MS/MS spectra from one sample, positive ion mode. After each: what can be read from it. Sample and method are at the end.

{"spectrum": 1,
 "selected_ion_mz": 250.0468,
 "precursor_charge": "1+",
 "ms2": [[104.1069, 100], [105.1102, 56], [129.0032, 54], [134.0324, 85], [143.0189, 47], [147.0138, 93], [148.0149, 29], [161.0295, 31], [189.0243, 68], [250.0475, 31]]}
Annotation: Unassigned. RT = 16 s

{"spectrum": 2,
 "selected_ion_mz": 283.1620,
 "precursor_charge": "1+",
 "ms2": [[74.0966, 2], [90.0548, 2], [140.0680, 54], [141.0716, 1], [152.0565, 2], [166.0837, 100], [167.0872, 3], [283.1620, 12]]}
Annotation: C12H24N2NaO4+; most likely C12H24N2O4 as [M+Na]+. No structure assigned. Likely class: Carboxylic acids and derivatives. This ion alone may not settle the call. RT = 16 s.
Assigned peaks: m/z 283.1620 C12H24N2NaO4+ precursor | m/z 166.0837 C7H13NNaO2+ | m/z 140.0680 C5H11NNaO2+

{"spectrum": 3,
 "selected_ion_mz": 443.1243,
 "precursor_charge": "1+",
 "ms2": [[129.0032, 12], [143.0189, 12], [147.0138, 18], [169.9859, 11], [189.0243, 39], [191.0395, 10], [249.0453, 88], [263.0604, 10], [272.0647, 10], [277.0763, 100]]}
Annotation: Losses from the precursor: C6H12O6 to 263.0604. RT = 16 s

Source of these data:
Source given for the study: environmental samples
Acquired on: Q Exactive
Preparation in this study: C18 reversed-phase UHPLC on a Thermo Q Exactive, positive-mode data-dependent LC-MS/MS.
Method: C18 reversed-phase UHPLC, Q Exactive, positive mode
Data set: EMP 500 Metabolomics
Keywords: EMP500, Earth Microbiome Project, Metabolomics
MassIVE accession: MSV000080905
